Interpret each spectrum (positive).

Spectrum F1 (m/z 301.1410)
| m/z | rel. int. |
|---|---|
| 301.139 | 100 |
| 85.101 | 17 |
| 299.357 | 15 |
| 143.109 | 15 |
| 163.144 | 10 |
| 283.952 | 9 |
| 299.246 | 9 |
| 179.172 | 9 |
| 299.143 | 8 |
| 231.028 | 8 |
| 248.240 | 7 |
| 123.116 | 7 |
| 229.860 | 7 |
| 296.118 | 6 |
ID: Best ion formula, uncertain: C16H22NaO4+. This scan alone may not settle the call. Elutes at 282 s.

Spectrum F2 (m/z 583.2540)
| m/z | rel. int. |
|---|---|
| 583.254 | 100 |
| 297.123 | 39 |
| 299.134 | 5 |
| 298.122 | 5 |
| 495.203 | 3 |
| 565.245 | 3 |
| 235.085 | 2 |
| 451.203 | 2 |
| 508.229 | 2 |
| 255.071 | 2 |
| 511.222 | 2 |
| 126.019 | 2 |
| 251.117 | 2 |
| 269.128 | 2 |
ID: Best ion formula, uncertain: C33H35N4O6+. Elutes at 224 s.
Chance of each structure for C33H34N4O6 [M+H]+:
C=CC1=C(C)C(=O)NC1=Cc1[nH]c(Cc2[nH]c3c(c2CCC(=O)O)C(C)C2=C(C=C)C(=O)NC2=C3)c(CCC(=O)O)c1C 0.16
COc1cn2c(c(Cc3c4n(cc(OC)c3=O)-c3c(ccnc3CC(C)C)C4O)c1=O)C(=O)c1ccnc(CC(C)C)c1-2 (in silico) 0.09
COc1cc2c(cc1OCCCOc1cc3c(cc1OC)C(=O)N1C=C(C4CC4)CC1C=N3)N=CC1CC(C)=CN1C2=O 0.07
something else 0.68
Peaks:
126.019: C5H4NO3+
255.071: C9H11N4O5+
269.128: C16H17N2O2+
297.123: C17H17N2O3+
299.134: C12H19N4O5+
451.203: C29H27N2O3+ (C4H8N2O3 lost)
495.203: C29H27N4O4+ (C4H8O2 lost)
508.229: C31H30N3O4+ (C2H5NO2 lost)
511.222: C31H31N2O5+ (C2H4N2O lost)
565.245: C33H33N4O5+ (H2O lost)
583.254: C33H35N4O6+ precursor

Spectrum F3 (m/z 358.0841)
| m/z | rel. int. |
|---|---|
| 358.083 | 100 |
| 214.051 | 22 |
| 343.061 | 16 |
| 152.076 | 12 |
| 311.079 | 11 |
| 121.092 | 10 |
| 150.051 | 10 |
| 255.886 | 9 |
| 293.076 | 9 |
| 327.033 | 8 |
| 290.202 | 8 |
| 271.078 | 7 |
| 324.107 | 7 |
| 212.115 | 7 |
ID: Best ion formula, uncertain: C17H16N3O4S+. This scan alone may not settle the call. Elutes at 156 s.

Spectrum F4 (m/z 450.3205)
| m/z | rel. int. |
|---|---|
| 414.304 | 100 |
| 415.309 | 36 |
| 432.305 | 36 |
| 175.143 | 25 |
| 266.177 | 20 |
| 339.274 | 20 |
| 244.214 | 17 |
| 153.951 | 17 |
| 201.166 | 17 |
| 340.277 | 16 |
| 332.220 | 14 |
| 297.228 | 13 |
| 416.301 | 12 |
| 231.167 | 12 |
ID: Likely formula C26H43NO5 ([M+H]+, ion C26H44NO5+). Likely class: Steroids and steroid derivatives. Elutes at 224 s.
Chance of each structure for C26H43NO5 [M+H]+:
glycodeoxycholic acid, CC(CCC(=O)NCC(=O)O)C1CCC2C3CCC4CC(O)CCC4(C)C3CC(O)C12C 0.27
Glycohyodeoxycholic acid, CC(CCC(=O)NCC(=O)O)C1CCC2C3CC(O)C4CC(O)CCC4(C)C3CCC12C 0.05
CC(CCC(=O)CC[N+](=O)[O-])C1CCC2C3C(O)CC4CC(O)CCC4(C)C3CCC12C 0.03
something else 0.65
Peaks:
201.166: C15H21+
266.177: C15H24NO3+ (C11H20O2 lost)
332.220: C20H30NO3+ (C6H14O2 lost)
414.304: C26H40NO3+ (2 H2O lost)

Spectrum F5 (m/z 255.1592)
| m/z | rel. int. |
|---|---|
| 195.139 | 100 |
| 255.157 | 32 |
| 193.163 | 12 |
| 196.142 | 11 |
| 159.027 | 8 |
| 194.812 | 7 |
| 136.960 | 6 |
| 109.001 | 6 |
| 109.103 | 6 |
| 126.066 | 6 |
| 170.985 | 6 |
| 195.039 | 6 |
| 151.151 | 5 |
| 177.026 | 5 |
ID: Best ion formula, uncertain: C12H24NaO4+. This scan alone may not settle the call. Elutes at 219 s.
Peaks:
109.103: C8H13+ (C4H11NaO4 lost)
195.139: C12H19O2+ (H5NaO2 lost)
255.157: C12H24NaO4+ precursor

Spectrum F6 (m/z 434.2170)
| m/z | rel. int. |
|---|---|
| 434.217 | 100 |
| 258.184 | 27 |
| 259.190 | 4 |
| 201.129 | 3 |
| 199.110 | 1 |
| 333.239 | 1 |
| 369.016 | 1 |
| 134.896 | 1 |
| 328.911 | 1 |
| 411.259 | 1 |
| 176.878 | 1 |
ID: [M+H]+ of C23H31NO7; a weak lead is dextrorphan O-glucuronide, CN1CCC23CCCCC2C1Cc1ccc(OC2OC(C(=O)O)C(O)C(O)C2O)cc13 or something close to it. Likely class: Morphinans. Elutes at 131 s.
Chance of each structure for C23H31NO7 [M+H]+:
dextrorphan O-glucuronide, CN1CCC23CCCCC2C1Cc1ccc(OC2OC(C(=O)O)C(O)C(O)C2O)cc13 0.68
C[N+]1(C2OC(C(=O)[O-])C(O)C(O)C2O)CCC23CCCCC2C1Cc1ccc(O)cc13 (in silico) 0.03
something else 0.29
Peaks:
199.110: C14H15O+
201.129: C14H17O+
258.184: C17H24NO+ (C6H8O6 lost)
434.217: C23H32NO7+ precursor

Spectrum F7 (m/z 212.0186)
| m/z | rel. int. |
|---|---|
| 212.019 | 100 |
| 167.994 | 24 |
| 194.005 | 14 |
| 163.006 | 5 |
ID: Tentatively 2-(1,3-benzothiazol-2-ylsulfanyl)ethanol, OCCSc1nc2ccccc2s1 (C9H9NOS2, [M+H]+). Elutes at 198 s.
Chance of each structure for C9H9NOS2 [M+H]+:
2-(1,3-benzothiazol-2-ylsulfanyl)ethanol, OCCSc1nc2ccccc2s1 0.55
something else 0.45
Peaks:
167.994: C7H6NS2+ (C2H4O lost)
212.019: C9H10NOS2+ precursor

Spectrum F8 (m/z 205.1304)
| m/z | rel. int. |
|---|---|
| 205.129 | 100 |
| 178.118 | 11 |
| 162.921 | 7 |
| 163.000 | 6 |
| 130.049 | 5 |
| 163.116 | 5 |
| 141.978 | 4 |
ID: The ion is C10H18N2NaO+. This scan alone may not settle the call. Elutes at 180 s.

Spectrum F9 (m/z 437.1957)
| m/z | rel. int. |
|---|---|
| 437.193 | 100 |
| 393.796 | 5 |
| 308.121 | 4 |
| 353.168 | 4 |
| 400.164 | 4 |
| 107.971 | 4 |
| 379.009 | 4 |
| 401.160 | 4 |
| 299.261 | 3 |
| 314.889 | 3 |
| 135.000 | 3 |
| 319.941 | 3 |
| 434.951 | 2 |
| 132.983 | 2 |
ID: Best ion formula, uncertain: C24H30NaO6+. Another ion of the same compound would help confirm this. Elutes at 243 s.

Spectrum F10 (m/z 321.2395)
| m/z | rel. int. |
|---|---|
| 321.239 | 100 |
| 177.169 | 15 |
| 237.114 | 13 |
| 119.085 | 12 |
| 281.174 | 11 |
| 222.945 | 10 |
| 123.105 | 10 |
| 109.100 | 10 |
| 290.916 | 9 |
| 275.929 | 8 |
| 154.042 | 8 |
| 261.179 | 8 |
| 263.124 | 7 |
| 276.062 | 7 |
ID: Best ion formula, uncertain: C20H33O3+. This scan alone may not settle the call. Elutes at 289 s.

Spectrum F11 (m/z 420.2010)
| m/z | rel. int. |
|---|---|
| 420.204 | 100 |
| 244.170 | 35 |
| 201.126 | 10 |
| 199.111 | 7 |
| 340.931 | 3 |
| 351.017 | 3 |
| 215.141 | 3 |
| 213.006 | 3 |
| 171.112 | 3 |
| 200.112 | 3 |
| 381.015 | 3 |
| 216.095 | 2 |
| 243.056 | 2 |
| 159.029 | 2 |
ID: [M+H]+ of C22H29NO7; a weak lead is O=C(O)C1OC(Oc2ccc3c(c2)C24CCCCC2C(C3)NCC4)C(O)C(O)C1O or something close to it. Likely class: Morphinans. Elutes at 131 s.
Chance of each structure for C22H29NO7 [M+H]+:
O=C(O)C1OC(Oc2ccc3c(c2)C24CCCCC2C(C3)NCC4)C(O)C(O)C1O 0.63
O=C(O)C1OC(Oc2ccc3c(c2)C24CCNC(CC2)CC4CC3)C(O)C(O)C1O 0.04
something else 0.33
Peaks:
159.029: C6H7O5+
199.111: C14H15O+
201.126: C14H17O+
215.141: C15H19O+
244.170: C16H22NO+ (C6H8O6 lost)
420.204: C22H30NO7+ precursor

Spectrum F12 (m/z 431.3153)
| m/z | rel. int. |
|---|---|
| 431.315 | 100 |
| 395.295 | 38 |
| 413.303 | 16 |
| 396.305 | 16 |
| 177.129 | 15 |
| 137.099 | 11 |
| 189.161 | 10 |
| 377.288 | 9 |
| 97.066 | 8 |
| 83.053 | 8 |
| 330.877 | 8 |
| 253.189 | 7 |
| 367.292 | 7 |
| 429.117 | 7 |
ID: Best ion formula, uncertain: C27H43O4+. Elutes at 264 s.

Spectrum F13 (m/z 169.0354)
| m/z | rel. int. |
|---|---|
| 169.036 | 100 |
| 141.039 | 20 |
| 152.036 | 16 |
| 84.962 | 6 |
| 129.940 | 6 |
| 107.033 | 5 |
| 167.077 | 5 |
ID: The ion is C5H5N4O3+. This scan alone may not settle the call. Elutes at 22 s.

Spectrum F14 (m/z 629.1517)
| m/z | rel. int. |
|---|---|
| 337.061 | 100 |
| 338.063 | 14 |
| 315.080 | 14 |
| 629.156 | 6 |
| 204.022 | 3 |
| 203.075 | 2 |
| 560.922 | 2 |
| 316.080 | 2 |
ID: Candidate ion formulas, none certain: C30H29O15+, score 0.34. Elutes at 18 s.

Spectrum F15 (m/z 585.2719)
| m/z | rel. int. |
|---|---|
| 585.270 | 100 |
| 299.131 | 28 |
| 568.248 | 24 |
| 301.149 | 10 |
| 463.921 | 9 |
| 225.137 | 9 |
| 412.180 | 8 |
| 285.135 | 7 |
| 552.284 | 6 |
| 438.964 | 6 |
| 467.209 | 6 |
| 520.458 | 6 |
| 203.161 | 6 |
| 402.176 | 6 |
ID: Best ion formula, uncertain: C33H37N4O6+. This scan alone may not settle the call. Elutes at 175 s.
Chance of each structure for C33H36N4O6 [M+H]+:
C=CC1=C(C)C(=O)NC1=Cc1[nH]c(Cc2[nH]c(C=C3NC(=O)C(C)=C3C=C)c(C)c2CCC(=O)O)c(CCC(=O)O)c1C 0.05
C=Cc1c(Cc2[nH]c(C=c3[nH]c(O)c(CCC(=O)O)c3=C)c(C)c2C=C)[nH]c(C=c2[nH]c(O)c(CCC(=O)O)c2=C)c1C 0.03
C=Cc1c(Cc2[nH]c(C=C3NC(=O)C(CCC(=O)O)=C3C)c(C)c2C=C)[nH]c(C=C2NC(=O)C(CCC(=O)O)=C2C)c1C 0.03
something else 0.89
Peaks:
301.149: C12H21N4O5+
467.209: C28H27N4O3+ (C5H10O3 lost)
568.248: C33H34N3O6+ (NH3 lost)
585.270: C33H37N4O6+ precursor

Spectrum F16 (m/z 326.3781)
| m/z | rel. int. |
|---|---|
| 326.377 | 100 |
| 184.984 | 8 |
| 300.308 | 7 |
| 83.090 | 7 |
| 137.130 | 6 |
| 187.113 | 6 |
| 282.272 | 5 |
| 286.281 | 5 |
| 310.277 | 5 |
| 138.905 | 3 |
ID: Best ion formula, uncertain: C22H48N+. This scan alone may not settle the call. Elutes at 294 s.

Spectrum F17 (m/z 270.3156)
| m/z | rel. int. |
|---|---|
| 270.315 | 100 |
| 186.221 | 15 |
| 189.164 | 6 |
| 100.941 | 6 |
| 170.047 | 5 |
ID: Best ion formula, uncertain: C18H40N+. Elutes at 246 s.

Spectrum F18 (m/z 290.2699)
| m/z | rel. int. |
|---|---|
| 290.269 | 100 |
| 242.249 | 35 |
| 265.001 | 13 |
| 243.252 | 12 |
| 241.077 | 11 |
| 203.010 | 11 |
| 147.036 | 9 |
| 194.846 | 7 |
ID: Best ion formula, uncertain: C16H36NO3+. Another ion of the same compound would help confirm this. Elutes at 223 s.

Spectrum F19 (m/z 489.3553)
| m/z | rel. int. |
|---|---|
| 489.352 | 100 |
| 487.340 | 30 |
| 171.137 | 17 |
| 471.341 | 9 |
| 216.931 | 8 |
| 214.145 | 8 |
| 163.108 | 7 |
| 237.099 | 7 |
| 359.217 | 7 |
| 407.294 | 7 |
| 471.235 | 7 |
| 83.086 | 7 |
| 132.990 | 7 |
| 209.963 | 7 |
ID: The ion is C30H49O5+. This scan alone may not settle the call. Elutes at 307 s.

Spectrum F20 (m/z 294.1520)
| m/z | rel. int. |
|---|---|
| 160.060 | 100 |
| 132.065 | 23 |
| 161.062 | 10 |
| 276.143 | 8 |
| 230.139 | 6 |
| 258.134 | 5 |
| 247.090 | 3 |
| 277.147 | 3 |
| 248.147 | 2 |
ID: Likely formula C12H23NO7 ([M+H]+, ion C12H24NO7+). Likely class: Carboxylic acids and derivatives. Elutes at 27 s.
Peaks:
132.065: C5H10NO3+ (C7H14O4 lost)
160.060: C6H10NO4+ (C6H14O3 lost)
230.139: C11H20NO4+ (CH2O2 + H2O lost)
258.134: C12H20NO5+ (2 H2O lost)
276.143: C12H22NO6+ (H2O lost)

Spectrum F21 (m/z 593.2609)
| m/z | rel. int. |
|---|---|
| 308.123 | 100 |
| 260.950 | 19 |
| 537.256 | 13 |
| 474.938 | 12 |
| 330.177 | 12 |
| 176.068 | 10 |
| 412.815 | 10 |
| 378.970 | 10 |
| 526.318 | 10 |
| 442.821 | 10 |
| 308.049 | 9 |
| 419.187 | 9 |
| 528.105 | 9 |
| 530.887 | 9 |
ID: Best ion formula, uncertain: C36H37N2O6+. This scan alone may not settle the call. Elutes at 236 s.
Peaks:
419.187: C26H27O5+ (C10H10N2O lost)

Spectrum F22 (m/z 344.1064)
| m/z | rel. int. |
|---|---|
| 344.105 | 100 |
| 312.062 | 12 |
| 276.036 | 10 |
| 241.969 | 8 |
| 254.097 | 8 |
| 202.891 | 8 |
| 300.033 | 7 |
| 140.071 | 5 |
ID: Best ion formula, uncertain: C17H18N3O3S+. Another ion of the same compound would help confirm this. Elutes at 158 s.

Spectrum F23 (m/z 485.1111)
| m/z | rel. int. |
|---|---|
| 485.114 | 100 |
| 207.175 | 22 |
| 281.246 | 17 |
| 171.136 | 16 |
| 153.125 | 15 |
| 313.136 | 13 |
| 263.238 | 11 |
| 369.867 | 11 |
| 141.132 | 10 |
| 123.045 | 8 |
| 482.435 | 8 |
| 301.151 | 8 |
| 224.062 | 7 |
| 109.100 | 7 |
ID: Best ion formula, uncertain: C23H21F3N2NaO3S+. Another ion of the same compound would help confirm this. Elutes at 306 s.

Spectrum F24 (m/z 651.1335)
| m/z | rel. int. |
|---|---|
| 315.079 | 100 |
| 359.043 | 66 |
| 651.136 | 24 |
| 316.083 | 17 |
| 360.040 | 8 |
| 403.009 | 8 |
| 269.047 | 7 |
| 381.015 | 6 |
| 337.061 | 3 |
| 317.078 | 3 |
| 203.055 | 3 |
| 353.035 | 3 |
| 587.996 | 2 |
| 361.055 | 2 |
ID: Candidate ion formulas, none certain: C25H32O18P+, score 0.14. Elutes at 18 s.

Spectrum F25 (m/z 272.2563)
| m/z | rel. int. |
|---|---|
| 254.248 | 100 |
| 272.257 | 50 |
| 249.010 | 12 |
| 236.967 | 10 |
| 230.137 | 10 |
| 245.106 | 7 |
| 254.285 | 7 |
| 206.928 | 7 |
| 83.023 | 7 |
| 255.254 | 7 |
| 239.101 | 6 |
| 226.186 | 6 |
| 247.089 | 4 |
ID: The ion is C16H34NO2+. This scan alone may not settle the call. Elutes at 226 s.
Chance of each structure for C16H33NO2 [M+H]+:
3-dehydrohexadecasphinganine, CCCCCCCCCCCCCC(=O)C(N)CO 0.14
something else 0.86
Peaks:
254.248: C16H32NO+ (H2O lost)
272.257: C16H34NO2+ precursor

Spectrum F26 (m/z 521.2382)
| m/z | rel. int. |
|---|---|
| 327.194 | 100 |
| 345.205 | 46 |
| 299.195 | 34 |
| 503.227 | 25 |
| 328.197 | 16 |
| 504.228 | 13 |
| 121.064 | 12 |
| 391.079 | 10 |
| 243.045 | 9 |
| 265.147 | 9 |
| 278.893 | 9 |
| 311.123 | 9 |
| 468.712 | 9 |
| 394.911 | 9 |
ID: Best ion formula, uncertain: C27H37O10+. Elutes at 240 s.
Peaks:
121.064: C8H9O+
327.194: C21H27O3+ (C6H10O7 lost)
345.205: C21H29O4+ (C6H8O6 lost)
503.227: C27H35O9+ (H2O lost)

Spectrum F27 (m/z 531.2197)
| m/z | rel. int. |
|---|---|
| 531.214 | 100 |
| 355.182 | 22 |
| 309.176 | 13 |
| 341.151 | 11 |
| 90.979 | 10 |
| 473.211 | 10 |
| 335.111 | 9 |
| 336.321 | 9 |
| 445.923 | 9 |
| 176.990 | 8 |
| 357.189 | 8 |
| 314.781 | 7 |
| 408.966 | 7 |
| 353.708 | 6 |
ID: The ion is C26H36NaO10+. This scan alone may not settle the call. Elutes at 229 s.

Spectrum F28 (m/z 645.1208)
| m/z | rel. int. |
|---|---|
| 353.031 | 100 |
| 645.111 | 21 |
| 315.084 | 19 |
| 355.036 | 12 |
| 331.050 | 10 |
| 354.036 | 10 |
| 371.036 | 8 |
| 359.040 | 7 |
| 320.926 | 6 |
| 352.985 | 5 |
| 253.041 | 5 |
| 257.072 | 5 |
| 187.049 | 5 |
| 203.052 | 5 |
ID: Candidate ion formulas, none certain: C20H31N4O16P2+, score 0.25. Elutes at 20 s.

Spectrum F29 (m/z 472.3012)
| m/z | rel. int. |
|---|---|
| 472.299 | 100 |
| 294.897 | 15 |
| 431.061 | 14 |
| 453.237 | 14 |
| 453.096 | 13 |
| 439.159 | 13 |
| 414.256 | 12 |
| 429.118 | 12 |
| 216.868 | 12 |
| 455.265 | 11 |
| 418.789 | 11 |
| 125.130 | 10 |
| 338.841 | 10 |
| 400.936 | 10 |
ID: Best ion formula, uncertain: C26H43NNaO5+. Another ion of the same compound would help confirm this. Some main peaks are unassigned, so the spectrum may be mixed. Elutes at 226 s.

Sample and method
Sample origin: Homo sapiens
Mass spectrometer: maXis
Preparation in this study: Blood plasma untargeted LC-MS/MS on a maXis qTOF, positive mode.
Sample: time: 240 min after dosing; treatment: probe drugs (omeprazole, dextromethorphan, caffeine, midazolam); clinical group: after antibiotics; method: LC-MS/MS positive mode maXis; material: blood plasma
Study: INN - Drug Metabolism Blood
Tags: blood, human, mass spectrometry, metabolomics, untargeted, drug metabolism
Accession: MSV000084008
